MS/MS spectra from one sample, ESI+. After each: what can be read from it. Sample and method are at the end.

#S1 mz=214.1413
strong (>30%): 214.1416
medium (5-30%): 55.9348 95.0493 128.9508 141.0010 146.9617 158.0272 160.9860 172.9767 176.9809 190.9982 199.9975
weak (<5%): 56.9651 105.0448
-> Composition C9H21NNaO3+; not identified further. This ion alone may not settle the call. Observed at 1.6 min.

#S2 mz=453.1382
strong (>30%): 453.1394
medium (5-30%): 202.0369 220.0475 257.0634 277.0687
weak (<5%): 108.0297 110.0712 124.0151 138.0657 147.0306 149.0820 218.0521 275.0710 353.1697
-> Fragments with one fitting formula: 149.0820 C7H9N4+, 110.0712 C5H8N3+. Observed at 6.9 min.

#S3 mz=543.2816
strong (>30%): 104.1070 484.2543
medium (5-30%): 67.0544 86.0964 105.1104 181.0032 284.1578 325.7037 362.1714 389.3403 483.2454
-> Fragments with one fitting formula: 104.1070 C5H14NO+, 86.0964 C5H12N+, 67.0544 C5H7+. Observed at 17.9 min.

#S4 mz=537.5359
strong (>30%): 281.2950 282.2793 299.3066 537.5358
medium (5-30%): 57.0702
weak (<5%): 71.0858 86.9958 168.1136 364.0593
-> Assigned ions: 299.3066 C18H39N2O+, 282.2793 C18H36NO+, 281.2950 C18H37N2+, 71.0858 C5H11+, 57.0702 C4H9+. [M+H]+ of C34H68N2O2; a weak lead is N-[2-(hexadecanoylamino)ethyl]hexadecanamide, CCCCCCCCCCCCCCCC(=O)NCCNC(=O)CCCCCCCCCCCCCCC or something close to it. Likely class: Fatty Acyls. Observed at 21.4 min.
Candidates for C34H68N2O2 [M+H]+, with the chance of each: N-[2-(hexadecanoylamino)ethyl]hexadecanamide, CCCCCCCCCCCCCCCC(=O)NCCNC(=O)CCCCCCCCCCCCCCC, p=0.62 | 2-hexyl-N-[2-(2-hexyldecanoylamino)ethyl]decanamide, CCCCCCCCC(CCCCCC)C(=O)NCCNC(=O)C(CCCCCC)CCCCCCCC, p=0.04 | not listed, p=0.34

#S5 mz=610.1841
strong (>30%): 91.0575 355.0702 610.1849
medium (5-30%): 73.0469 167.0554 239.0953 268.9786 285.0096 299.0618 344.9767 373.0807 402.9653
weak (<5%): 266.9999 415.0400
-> Likely siloxane background ion. Observed at 22.7 min.

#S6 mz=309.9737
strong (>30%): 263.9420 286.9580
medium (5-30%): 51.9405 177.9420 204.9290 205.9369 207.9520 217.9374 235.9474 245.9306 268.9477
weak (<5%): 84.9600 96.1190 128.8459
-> Likely inorganic or metal-containing ion. Observed at 22.8 min.

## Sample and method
Organism or sample type: Camellia sinensis
MS platform: Thermo Q-Exactive Focus
Preparation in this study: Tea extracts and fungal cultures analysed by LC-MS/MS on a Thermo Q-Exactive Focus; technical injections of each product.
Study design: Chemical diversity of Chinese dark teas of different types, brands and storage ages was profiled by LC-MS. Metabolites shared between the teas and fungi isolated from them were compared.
Material: dark tea leaves
Time: 1 years storage
Factory: Hunan Baishaxi Tea Factory Co. Ltd
Treatment: Fuzhuan brick tea
Data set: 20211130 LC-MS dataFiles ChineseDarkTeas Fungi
